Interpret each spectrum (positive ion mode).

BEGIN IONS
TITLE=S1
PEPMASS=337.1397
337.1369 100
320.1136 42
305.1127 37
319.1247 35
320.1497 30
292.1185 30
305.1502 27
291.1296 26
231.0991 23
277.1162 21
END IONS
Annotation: The ion is C16H21N2O6+. A better scan would help confirm this. Retention time: 280 s.
Peak assignments: 231.0991 C9H15N2O5+; 292.1185 C15H18NO5+ (CH3NO lost); 320.1136 C16H18NO6+ (NH3 lost); 337.1369 C16H21N2O6+ (precursor)

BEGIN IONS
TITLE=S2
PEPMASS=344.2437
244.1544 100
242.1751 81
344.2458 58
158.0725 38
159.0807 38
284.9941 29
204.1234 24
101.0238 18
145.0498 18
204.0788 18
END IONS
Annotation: Tentative composition C18H34NO5+. Retention time: 281 s.
Peak assignments: 101.0238 C4H5O3+; 145.0498 C6H9O4+; 158.0725 C11H10O+•; 159.0807 C11H11O+; 204.1234 C9H18NO4+; 242.1751 C13H24NO3+; 244.1544 C12H22NO4+; 344.2458 C18H34NO5+ (precursor)

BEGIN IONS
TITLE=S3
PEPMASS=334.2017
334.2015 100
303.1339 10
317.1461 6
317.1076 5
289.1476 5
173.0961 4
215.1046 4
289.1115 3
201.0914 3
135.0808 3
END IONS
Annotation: Tentative composition C19H28NO4+. Retention time: 281 s.
Peak assignments: 135.0808 C9H11O+; 173.0961 C12H13O+; 201.0914 C13H13O2+; 334.2015 C19H28NO4+ (precursor)

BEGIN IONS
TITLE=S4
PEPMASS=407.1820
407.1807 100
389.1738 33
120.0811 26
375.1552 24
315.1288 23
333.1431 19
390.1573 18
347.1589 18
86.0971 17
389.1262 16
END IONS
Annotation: Tentative composition C20H27N2O7+. This ion alone may not settle the call. Retention time: 281 s.
Peak assignments: 86.0971 C5H12N+; 120.0811 C8H10N+; 375.1552 C19H23N2O6+ (CH4O lost); 390.1573 C20H24NO7+ (NH3 lost); 407.1807 C20H27N2O7+ (precursor)

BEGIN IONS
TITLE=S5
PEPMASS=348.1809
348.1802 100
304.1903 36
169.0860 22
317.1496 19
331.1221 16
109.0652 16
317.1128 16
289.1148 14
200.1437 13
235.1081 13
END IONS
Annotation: Tentative composition C19H26NO5+. Retention time: 282 s.
Peak assignments: 109.0652 C7H9O+; 169.0860 C9H13O3+; 200.1437 C14H18N+; 348.1802 C19H26NO5+ (precursor)

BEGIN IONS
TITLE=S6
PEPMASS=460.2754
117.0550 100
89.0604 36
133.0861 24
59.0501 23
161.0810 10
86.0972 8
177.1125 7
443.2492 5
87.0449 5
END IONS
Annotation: Likely COC(=O)COCCOCCOCCOCCOCCOCCOCCOCCO (C19H38O11, [M+NH4]+). Likely class: Carboxylic acids and derivatives. Retention time: 282 s.
Chance of each structure for C19H38O11 [M+NH4]+: COC(=O)COCCOCCOCCOCCOCCOCCOCCOCCO (71%); O=C(O)CCOCCOCCOCCOCCOCCOCCOCCOCCO (5%); none of these (24%)
Peak assignments: 59.0501 C3H7O+; 87.0449 C4H7O2+; 89.0604 C4H9O2+ from *CCOCCO; 117.0550 C5H9O3+; 161.0810 C7H13O4+; 177.1125 C8H17O4+ from *CCOCCOCCOCCO; 443.2492 C19H39O11+ (NH3 lost)

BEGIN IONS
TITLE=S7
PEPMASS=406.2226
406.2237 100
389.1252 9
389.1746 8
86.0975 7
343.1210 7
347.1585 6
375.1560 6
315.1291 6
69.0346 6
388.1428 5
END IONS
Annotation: The ion is C22H32NO6+. Retention time: 283 s.

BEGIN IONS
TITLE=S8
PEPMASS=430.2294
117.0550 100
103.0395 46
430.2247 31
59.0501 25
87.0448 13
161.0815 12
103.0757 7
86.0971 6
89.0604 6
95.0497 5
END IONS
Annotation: Tentatively COC(=O)COCCOCCOCCOCCOCCOCCOCC(=O)O (C17H32O11, [M+NH4]+). Retention time: 283 s.
Chance of each structure for C17H32O11 [M+NH4]+: COC(=O)COCCOCCOCCOCCOCCOCCOCC(=O)O (52%); none of these (48%)
Peak assignments: 59.0501 C3H7O+; 87.0448 C4H7O2+; 89.0604 C4H9O2+; 95.0497 C6H7O+; 103.0395 C4H7O3+; 103.0757 C5H11O2+; 117.0550 C5H9O3+; 161.0815 C7H13O4+; 430.2247 C17H36NO11+ (precursor)

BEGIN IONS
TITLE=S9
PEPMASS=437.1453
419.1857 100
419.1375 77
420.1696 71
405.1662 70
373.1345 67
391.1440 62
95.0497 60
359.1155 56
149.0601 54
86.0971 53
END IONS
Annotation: Tentative composition C22H21N4O6+. Retention time: 284 s.
Chance of each structure for C22H20N4O6 [M+H]+: COc1ccc(C(=O)Cn2c3ccccc3n3nc(CCC(=O)O)c(=O)nc23)cc1OC (20%); none of these (80%)
Peak assignments: 86.0971 C5H12N+; 95.0497 C6H7O+; 149.0601 C9H9O2+; 359.1155 C20H15N4O3+ (C2H6O3 lost); 419.1375 C22H19N4O5+ (H2O lost)

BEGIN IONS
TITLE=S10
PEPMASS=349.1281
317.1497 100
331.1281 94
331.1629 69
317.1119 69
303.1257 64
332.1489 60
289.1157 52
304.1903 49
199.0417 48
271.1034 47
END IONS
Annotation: Ion C18H21O7+, likely [M+H]+ of C18H20O7; structure open. Retention time: 284 s.

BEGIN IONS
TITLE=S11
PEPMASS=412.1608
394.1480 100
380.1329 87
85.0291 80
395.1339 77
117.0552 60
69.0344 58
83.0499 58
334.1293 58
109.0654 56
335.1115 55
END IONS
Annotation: The ion is C19H26NO9+. A better scan would help confirm this. Retention time: 285 s.
Peak assignments: 69.0344 C4H5O+; 83.0499 C5H7O+; 85.0291 C4H5O2+; 109.0654 C7H9O+; 117.0552 C5H9O3+; 334.1293 C17H20NO6+ (C2H6O3 lost); 395.1339 C19H23O9+ (NH3 lost)

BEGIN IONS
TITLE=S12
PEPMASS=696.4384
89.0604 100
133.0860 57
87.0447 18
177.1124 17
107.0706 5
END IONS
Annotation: Likely HO-PEG15-OH, OCCOCCOCCOCCOCCOCCOCCOCCOCCOCCOCCOCCOCCOCCOCCO (C30H62O16, [M+NH4]+). Likely class: Organooxygen compounds. Retention time: 285 s.
Chance of each structure for C30H62O16 [M+NH4]+: HO-PEG15-OH, OCCOCCOCCOCCOCCOCCOCCOCCOCCOCCOCCOCCOCCOCCOCCO (87%); none of these (13%)
Peak assignments: 87.0447 C4H7O2+; 89.0604 C4H9O2+ from *CCOCCO; 107.0706 C4H11O3+ from *OCCOCCO; 177.1124 C8H17O4+ from *CCOCCOCCOCCO

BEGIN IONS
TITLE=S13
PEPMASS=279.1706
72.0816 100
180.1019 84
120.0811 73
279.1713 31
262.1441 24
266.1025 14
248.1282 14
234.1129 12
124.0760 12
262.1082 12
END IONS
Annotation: Tentatively COC(=O)C(Cc1ccccc1)NC(=O)C(N)C(C)C or a related isomer (C15H22N2O3, [M+H]+). Likely class: Carboxylic acids and derivatives. Retention time: 286 s.
Chance of each structure for C15H22N2O3 [M+H]+: COC(=O)C(Cc1ccccc1)NC(=O)C(N)C(C)C (64%); none of these (36%)
Peak assignments: 72.0816 C4H10N+; 120.0811 C8H10N+; 124.0760 C7H10NO+; 180.1019 C10H14NO2+ (C5H9NO lost); 234.1129 C13H16NO3+ (C2H7N lost); 248.1282 C14H18NO3+ (CH5N lost); 262.1441 C15H20NO3+ (NH3 lost); 279.1713 C15H23N2O3+ (precursor)

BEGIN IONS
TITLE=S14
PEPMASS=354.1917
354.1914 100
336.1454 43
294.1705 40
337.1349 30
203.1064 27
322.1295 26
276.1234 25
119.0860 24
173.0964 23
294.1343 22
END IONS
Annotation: Reads as calcium adduct ion (CaC12H32N3O6+). Retention time: 286 s.

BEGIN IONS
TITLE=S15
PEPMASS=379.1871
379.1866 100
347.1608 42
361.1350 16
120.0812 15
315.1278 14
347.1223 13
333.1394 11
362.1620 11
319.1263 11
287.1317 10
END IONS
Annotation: Mass differences fit NH3 to 362.1620, CH4O to 347.1608. Low-mass fragments fit 120.0812 C8H10N+. Retention time: 286 s.

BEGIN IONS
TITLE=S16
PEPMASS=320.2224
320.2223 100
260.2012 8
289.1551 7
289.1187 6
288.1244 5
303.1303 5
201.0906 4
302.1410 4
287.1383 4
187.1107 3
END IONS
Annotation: Tentative composition C19H30NO3+. Retention time: 287 s.

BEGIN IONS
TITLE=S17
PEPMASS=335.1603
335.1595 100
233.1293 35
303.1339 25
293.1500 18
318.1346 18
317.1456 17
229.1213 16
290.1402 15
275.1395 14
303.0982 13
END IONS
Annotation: Tentative composition C17H23N2O5+. A better scan would help confirm this. Retention time: 287 s.
Peak assignments: 233.1293 C13H17N2O2+; 275.1395 C15H19N2O3+ (C2H4O2 lost); 290.1402 C16H20NO4+ (CH3NO lost); 293.1500 C15H21N2O4+ (C2H2O lost); 303.1339 C16H19N2O4+ (CH4O lost); 318.1346 C17H20NO5+ (NH3 lost); 335.1595 C17H23N2O5+ (precursor)

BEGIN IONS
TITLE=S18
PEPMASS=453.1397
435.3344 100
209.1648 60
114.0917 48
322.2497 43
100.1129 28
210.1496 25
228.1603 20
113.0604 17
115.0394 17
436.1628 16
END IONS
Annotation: Low-mass fragments fit 115.0394 C5H7O3+, 114.0917 C6H12NO+, 113.0604 C6H9O2+, 100.1129 C6H14N+. Retention time: 288 s.

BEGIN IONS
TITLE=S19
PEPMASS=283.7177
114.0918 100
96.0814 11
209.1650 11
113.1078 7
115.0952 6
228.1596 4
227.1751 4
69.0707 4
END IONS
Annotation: No confident match or formula. Retention time: 289 s.

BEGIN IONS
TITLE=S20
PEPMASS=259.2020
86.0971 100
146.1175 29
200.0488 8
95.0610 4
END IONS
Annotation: Likely Leu-leu-ome, COC(=O)C(CC(C)C)NC(=O)C(N)CC(C)C or a close isomer (C13H26N2O3, [M+H]+). Likely class: Carboxylic acids and derivatives. Retention time: 289 s.
Chance of each structure for C13H26N2O3 [M+H]+: Leu-leu-ome, COC(=O)C(CC(C)C)NC(=O)C(N)CC(C)C (29%); none of these (71%)
Peak assignments: 86.0971 C5H12N+; 95.0610 C5H7N2+; 146.1175 C7H16NO2+

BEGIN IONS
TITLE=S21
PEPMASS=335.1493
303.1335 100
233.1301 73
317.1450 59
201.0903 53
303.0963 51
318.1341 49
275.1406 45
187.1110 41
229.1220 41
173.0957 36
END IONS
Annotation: Mass differences fit C6H10O5 to 173.0957. Retention time: 290 s.

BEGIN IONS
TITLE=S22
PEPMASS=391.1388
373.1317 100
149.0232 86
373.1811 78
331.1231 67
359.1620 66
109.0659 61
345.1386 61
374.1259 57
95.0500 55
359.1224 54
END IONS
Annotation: Tentative composition C20H23O8+. Retention time: 291 s.
Chance of each structure for C20H22O8 [M+H]+: Cordyanhydride A, CCC=CC1=C(CC(CC)CC2=C(CCC(=O)O)C(=O)OC2=O)C(=O)OC1=O (11%); none of these (89%)
Peak assignments: 95.0500 C6H7O+; 109.0659 C7H9O+; 149.0232 C8H5O3+

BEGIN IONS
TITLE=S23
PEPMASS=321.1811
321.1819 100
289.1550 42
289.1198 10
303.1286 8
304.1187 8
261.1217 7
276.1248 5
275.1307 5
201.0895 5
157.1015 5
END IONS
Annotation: Tentative composition C17H25N2O4+. A better scan would help confirm this. Retention time: 291 s.
Peak assignments: 157.1015 C12H13+; 276.1248 C15H18NO4+ (C2H7N lost); 289.1550 C16H21N2O3+ (CH4O lost); 321.1819 C17H25N2O4+ (precursor)

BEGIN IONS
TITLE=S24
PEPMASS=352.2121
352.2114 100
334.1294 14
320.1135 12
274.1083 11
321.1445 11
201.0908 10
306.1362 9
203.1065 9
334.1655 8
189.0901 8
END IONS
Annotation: Ion C19H30NO5+, likely [M+NH4]+ of C19H26O5; structure open. Retention time: 291 s.

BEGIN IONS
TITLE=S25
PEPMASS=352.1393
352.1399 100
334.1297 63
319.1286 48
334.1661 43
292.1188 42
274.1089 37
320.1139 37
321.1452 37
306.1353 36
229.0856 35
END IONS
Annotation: Tentative composition C17H22NO7+. Retention time: 292 s.
Peak assignments: 274.1089 C15H16NO4+ (C2H6O3 lost); 292.1188 C15H18NO5+ (C2H4O2 lost); 306.1353 C16H20NO5+ (CH2O2 lost); 320.1139 C16H18NO6+ (CH4O lost); 334.1297 C17H20NO6+ (H2O lost); 352.1399 C17H22NO7+ (precursor)

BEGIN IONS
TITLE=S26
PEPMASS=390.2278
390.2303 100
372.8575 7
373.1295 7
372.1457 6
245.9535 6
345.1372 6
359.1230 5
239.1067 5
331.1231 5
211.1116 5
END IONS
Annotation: Tentative composition C22H32NO5+. Retention time: 293 s.
Peak assignments: 211.1116 C15H15O+; 390.2303 C22H32NO5+ (precursor)

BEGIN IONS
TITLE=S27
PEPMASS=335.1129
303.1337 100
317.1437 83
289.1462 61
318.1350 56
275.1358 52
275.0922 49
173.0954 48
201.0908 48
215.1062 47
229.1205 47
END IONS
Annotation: Tentative composition C17H19O7+. This ion alone may not settle the call. Retention time: 293 s.

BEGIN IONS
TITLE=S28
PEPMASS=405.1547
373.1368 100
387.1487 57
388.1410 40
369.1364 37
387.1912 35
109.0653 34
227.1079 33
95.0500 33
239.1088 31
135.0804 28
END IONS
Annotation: Low-mass fragments fit 109.0653 C7H9O+, 95.0500 C6H7O+. Retention time: 294 s.

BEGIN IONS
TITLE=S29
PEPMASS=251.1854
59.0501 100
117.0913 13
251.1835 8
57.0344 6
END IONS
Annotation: Tentatively Tetrapropylene glycol, CC(O)COC(C)COC(C)COC(C)CO (C12H26O5, [M+H]+). Likely class: Organooxygen compounds. Retention time: 294 s.
Chance of each structure for C12H26O5 [M+H]+: Tetrapropylene glycol, CC(O)COC(C)COC(C)COC(C)CO (53%); CC(O)COCC(C)OC(C)COCC(C)O (7%); 1-[2-[2-(2-hydroxypropoxy)propoxy]propoxy]propan-2-ol, CC(O)COCC(C)OCC(C)OCC(C)O (6%); 3-[3-[3-(3-hydroxypropoxy)propoxy]propoxy]propan-1-ol, OCCCOCCCOCCCOCCCO (4%); none of these (30%)
Peak assignments: 57.0344 C3H5O+; 59.0501 C3H7O+; 117.0913 C6H13O2+; 251.1835 C12H27O5+ (precursor)

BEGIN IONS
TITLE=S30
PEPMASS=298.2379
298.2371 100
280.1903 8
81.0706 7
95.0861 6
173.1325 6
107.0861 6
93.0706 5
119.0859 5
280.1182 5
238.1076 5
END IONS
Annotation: Tentative composition C17H32NO3+. Retention time: 295 s.
Peak assignments: 81.0706 C6H9+; 93.0706 C7H9+; 95.0861 C7H11+; 107.0861 C8H11+; 119.0859 C9H11+; 298.2371 C17H32NO3+ (precursor)

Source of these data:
Source given for the study: environmental samples
Material: algae extract 15% in marine DOM
Extract: PPL solid-phase extraction
Method: laboratory 12
Study: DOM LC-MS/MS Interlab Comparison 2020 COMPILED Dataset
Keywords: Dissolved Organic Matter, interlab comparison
